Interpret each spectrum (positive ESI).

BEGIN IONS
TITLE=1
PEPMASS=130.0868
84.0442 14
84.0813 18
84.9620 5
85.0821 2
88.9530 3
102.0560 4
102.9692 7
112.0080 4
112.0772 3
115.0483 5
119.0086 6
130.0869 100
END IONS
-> [M+H]+ of C6H11NO2; best candidate, uncertain: Pipecolic acid, O=C(O)C1CCCCN1. A better scan would help confirm this. (p = 0.63). tR 0.3 min.
Peak assignments: m/z 84.0442 C4H6NO+ loss of C2H6O; m/z 84.0813 C5H10N+ loss of CH2O2; m/z 102.0560 C4H8NO2+ loss of C2H4; m/z 130.0869 C6H12NO2+ precursor
Possible structures for C6H11NO2 [M+H]+ (probability): Pipecolic acid, O=C(O)C1CCCCN1: 0.63; something else: 0.37

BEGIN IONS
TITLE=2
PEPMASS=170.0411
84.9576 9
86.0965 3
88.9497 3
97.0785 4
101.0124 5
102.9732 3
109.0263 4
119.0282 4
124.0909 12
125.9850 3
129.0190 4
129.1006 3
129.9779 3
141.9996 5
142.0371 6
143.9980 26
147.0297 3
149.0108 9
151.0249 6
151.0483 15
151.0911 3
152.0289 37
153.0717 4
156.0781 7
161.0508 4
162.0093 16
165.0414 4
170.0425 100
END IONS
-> No formula scored well. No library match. tR 0.4 min.

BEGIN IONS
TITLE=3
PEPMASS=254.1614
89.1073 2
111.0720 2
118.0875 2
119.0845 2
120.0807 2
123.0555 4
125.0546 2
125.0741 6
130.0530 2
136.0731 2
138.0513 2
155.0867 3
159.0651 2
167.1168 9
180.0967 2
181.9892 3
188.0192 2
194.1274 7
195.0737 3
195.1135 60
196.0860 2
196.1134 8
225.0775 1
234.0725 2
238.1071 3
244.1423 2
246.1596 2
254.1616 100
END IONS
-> Likely formula C11H19N5O2 ([M+H]+, ion C11H20N5O2+). Class: Carboxylic acids and derivatives. A better scan would help confirm this. (p = 0.91). tR 0.4 min.
Peak assignments: m/z 123.0555 C6H7N2O+; m/z 167.1168 C7H13N5+•; m/z 195.1135 C10H15N2O2+ loss of CH5N3; m/z 254.1616 C11H20N5O2+ precursor
Possible structures for C11H19N5O2 [M+H]+ (probability): Verpacamide A, NC(N)=NCCCC1NC(=O)C2CCCN2C1=O: 0.46; something else: 0.54

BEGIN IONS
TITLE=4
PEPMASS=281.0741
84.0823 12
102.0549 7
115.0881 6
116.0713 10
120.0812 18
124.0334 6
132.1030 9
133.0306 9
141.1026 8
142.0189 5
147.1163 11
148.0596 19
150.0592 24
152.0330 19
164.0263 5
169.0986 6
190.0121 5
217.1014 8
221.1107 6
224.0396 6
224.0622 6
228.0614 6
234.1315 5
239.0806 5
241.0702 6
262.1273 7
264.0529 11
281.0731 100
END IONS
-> Best ion formula, uncertain: C10H14N2NaO6+. This ion alone may not settle the call. tR 0.4 min.

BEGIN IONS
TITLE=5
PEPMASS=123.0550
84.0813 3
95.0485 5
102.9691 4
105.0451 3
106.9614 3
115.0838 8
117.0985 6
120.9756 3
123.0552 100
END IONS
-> Best ion formula, uncertain: C6H7N2O+. tR 0.5 min.

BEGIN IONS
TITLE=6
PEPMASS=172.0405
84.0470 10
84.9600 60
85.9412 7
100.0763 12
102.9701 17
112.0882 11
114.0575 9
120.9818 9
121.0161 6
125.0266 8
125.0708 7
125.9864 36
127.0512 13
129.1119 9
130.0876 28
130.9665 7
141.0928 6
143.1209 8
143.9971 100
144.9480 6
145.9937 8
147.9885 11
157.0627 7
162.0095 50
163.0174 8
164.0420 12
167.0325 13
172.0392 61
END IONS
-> Best ion formula, uncertain: C5H11NNaO2S+. This ion alone may not settle the call. Much of the strong signal is not assigned to this ion. tR 0.5 min.

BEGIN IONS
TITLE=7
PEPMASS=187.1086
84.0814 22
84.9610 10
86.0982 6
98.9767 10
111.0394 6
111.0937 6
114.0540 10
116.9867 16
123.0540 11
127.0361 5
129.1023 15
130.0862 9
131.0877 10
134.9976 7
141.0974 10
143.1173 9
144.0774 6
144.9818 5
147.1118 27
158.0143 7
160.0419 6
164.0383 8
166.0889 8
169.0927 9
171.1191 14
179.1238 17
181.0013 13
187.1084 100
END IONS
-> Best ion formula, uncertain: C8H15N2O3+. A better scan would help confirm this. tR 0.5 min.

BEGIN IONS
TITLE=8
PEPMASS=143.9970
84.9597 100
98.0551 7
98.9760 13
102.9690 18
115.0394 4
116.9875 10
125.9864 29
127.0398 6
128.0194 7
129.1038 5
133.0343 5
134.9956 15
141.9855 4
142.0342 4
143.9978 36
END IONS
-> Reads as inorganic or metal-containing ion. (p = 0.80). tR 0.5 min.

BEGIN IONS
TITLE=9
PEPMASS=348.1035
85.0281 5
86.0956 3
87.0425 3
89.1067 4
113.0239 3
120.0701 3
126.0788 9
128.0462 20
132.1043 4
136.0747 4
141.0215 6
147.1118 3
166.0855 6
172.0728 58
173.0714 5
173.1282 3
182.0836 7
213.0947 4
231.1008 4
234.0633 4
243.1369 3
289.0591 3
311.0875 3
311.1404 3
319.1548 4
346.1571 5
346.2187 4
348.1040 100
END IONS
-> Best ion formula, uncertain: C12H18N3O9+. (p = 0.58). tR 0.6 min.
Peak assignments: m/z 85.0281 C4H5O2+; m/z 86.0956 C5H12N+; m/z 89.1067 C4H13N2+; m/z 113.0239 C5H5O3+; m/z 128.0462 C4H6N3O2+; m/z 166.0855 C9H12NO2+; m/z 173.0714 C10H9N2O+; m/z 348.1040 C12H18N3O9+ precursor
Possible structures for C12H17N3O9 [M+H]+ (probability): Cc1ncc([N+](=O)[O-])n1CCOC1OC(C(=O)O)C(O)C(O)C1O: 0.38; Cc1nc([N+](=O)[O-])cn1CCOC1OC(C(=O)O)C(O)C(O)C1O (in silico): 0.03; something else: 0.59

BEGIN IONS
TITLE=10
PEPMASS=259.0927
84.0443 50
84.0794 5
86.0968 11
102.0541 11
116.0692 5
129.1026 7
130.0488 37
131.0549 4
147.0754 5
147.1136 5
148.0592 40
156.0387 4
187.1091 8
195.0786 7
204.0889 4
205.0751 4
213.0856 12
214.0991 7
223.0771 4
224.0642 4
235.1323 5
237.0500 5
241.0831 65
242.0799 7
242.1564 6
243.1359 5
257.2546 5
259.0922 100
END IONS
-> The ion is C10H15N2O6+. Class: Carboxylic acids and derivatives. A better scan would help confirm this. (p = 0.98). tR 0.6 min.
Peak assignments: m/z 84.0443 C4H6NO+; m/z 86.0968 C5H12N+; m/z 102.0541 C4H8NO2+; m/z 129.1026 C6H13N2O+; m/z 241.0831 C10H13N2O5+ loss of H2O; m/z 259.0922 C10H15N2O6+ precursor

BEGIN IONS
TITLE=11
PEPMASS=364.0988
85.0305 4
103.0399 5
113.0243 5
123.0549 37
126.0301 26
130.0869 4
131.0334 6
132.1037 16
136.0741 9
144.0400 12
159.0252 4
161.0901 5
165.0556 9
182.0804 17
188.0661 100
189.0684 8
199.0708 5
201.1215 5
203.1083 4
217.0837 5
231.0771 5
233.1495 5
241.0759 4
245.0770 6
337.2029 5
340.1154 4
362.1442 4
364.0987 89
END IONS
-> Best ion formula, uncertain: C12H18N3O10+. (p = 0.58). tR 0.6 min.
Peak assignments: m/z 103.0399 C4H7O3+; m/z 113.0243 C5H5O3+; m/z 123.0549 C6H7N2O+; m/z 126.0301 C4H4N3O2+; m/z 130.0869 C6H12NO2+; m/z 131.0334 C5H7O4+; m/z 144.0400 C4H6N3O3+; m/z 165.0556 C9H9O3+; m/z 182.0804 C9H12NO3+; m/z 188.0661 C6H10N3O4+; m/z 199.0708 C8H11N2O4+; m/z 245.0770 C9H13N2O6+; m/z 364.0987 C12H18N3O10+ precursor
Possible structures for C12H17N3O10 [M+H]+ (probability): O=C(O)C1OC(OCCn2c([N+](=O)[O-])cnc2CO)C(O)C(O)C1O: 0.30; O=C(O)C1OC(OCc2ncc([N+](=O)[O-])n2CCO)C(O)C(O)C1O (in silico): 0.04; something else: 0.66

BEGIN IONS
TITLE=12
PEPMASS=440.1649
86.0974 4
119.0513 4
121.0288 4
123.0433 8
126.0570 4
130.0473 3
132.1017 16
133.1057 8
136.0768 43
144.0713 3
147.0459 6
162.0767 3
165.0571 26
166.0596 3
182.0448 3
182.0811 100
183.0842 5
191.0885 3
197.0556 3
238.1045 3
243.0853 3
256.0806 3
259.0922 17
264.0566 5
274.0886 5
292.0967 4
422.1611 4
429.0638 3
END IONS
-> [M+H]+ of C19H25N3O9; a weak lead is Glu-Glu-Tyr, NC(CCC(=O)O)C(=O)NC(CCC(=O)O)C(=O)NC(Cc1ccc(O)cc1)C(=O)O or something close to it. (p = 0.52). tR 0.7 min.
Peak assignments: m/z 123.0433 C7H7O2+; m/z 132.1017 C6H14NO2+; m/z 165.0571 C12H7N+•; m/z 182.0811 C9H12NO3+; m/z 259.0922 C10H15N2O6+; m/z 274.0886 C6H16N3O9+
Possible structures for C19H25N3O9 [M+H]+ (probability): Glu-Glu-Tyr, NC(CCC(=O)O)C(=O)NC(CCC(=O)O)C(=O)NC(Cc1ccc(O)cc1)C(=O)O: 0.41; Glu-Tyr-Glu, NC(CCC(=O)O)C(=O)NC(Cc1ccc(O)cc1)C(=O)NC(CCC(=O)O)C(=O)O: 0.03; something else: 0.56

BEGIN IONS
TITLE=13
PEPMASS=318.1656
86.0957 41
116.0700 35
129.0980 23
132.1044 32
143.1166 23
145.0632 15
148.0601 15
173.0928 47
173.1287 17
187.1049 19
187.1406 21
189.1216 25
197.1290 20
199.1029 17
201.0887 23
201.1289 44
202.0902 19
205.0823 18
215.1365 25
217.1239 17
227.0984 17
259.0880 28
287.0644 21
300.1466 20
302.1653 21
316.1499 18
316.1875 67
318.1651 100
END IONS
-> Best ion formula, uncertain: C13H24N3O6+. This spectrum alone may not be enough to confirm it. tR 0.7 min.

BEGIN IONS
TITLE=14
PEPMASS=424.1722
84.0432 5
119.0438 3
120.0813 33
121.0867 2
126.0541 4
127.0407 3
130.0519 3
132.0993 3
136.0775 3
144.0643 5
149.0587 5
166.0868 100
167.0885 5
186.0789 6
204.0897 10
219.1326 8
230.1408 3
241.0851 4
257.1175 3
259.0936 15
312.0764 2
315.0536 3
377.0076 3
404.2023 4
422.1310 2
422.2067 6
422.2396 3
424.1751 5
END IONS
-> [M+H]+ of C19H25N3O8; a weak lead is Glu-Glu-Phe, NC(CCC(=O)O)C(=O)NC(CCC(=O)O)C(=O)NC(Cc1ccccc1)C(=O)O or something close to it. (p = 0.51). tR 0.7 min.
Peak assignments: m/z 120.0813 C8H10N+; m/z 126.0541 C6H8NO2+; m/z 166.0868 C9H12NO2+; m/z 259.0936 C10H15N2O6+; m/z 424.1751 C19H26N3O8+ precursor
Possible structures for C19H25N3O8 [M+H]+ (probability): Glu-Glu-Phe, NC(CCC(=O)O)C(=O)NC(CCC(=O)O)C(=O)NC(Cc1ccccc1)C(=O)O: 0.18; something else: 0.82

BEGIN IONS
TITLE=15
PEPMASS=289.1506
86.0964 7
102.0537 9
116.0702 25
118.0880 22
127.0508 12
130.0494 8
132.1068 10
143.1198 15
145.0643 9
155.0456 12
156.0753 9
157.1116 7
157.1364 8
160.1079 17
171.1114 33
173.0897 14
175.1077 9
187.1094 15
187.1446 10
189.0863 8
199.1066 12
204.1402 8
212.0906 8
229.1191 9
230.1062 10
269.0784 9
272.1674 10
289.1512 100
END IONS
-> The ion is C11H21N4O5+. A better scan would help confirm this. tR 0.8 min.

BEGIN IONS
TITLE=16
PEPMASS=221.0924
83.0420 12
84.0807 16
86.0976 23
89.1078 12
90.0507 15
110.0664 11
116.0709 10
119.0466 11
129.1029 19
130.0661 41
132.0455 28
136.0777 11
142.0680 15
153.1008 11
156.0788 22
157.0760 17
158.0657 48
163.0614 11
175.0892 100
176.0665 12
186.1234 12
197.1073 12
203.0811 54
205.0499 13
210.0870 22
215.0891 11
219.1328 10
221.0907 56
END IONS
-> Precursor loses H2O to 203.0811, CH2O2 + H2O to 157.0760. Low-mass fragments fit 157.0760 C10H9N2+, 84.0807 C5H10N+. No formula scored well. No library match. tR 0.8 min.

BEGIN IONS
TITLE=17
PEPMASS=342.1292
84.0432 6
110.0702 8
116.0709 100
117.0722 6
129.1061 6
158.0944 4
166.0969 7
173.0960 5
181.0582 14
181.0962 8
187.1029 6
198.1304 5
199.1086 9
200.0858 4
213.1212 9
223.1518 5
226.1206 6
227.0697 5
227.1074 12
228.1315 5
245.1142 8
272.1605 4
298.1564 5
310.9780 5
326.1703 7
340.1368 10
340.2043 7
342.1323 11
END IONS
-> Best ion formula, uncertain: C14H20N3O7+. (p = 0.54). tR 1.0 min.
Peak assignments: m/z 116.0709 C5H10NO2+; m/z 166.0969 C8H12N3O+; m/z 173.0960 C12H13O+; m/z 199.1086 C9H15N2O3+; m/z 245.1142 C10H17N2O5+ loss of C4H3NO2; m/z 342.1323 C14H20N3O7+ precursor

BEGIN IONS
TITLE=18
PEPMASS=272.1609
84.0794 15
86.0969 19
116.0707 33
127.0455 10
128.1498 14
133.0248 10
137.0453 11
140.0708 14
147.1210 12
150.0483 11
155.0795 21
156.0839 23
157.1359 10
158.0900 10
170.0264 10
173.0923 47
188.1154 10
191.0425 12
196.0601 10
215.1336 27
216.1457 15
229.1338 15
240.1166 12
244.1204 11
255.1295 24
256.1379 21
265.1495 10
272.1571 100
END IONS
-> Low-mass fragments fit 173.0923 C7H13N2O3+, 140.0708 C7H10NO2+, 116.0707 C5H10NO2+, 86.0969 C5H12N+. No formula scored well. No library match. tR 1.0 min.

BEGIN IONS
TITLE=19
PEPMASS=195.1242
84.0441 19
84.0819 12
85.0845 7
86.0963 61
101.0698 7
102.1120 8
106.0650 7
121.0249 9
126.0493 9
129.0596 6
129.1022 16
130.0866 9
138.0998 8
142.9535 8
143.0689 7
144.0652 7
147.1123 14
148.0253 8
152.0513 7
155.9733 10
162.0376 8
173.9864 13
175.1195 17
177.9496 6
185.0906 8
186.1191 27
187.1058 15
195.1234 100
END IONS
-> Low-mass fragments fit 130.0866 C6H12NO2+, 106.0650 C7H8N+, 86.0963 C5H12N+, 84.0441 C4H6NO+. No formula scored well. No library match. tR 1.0 min.

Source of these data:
Source: Mus musculus
Mass spectrometer: maXis
Preparation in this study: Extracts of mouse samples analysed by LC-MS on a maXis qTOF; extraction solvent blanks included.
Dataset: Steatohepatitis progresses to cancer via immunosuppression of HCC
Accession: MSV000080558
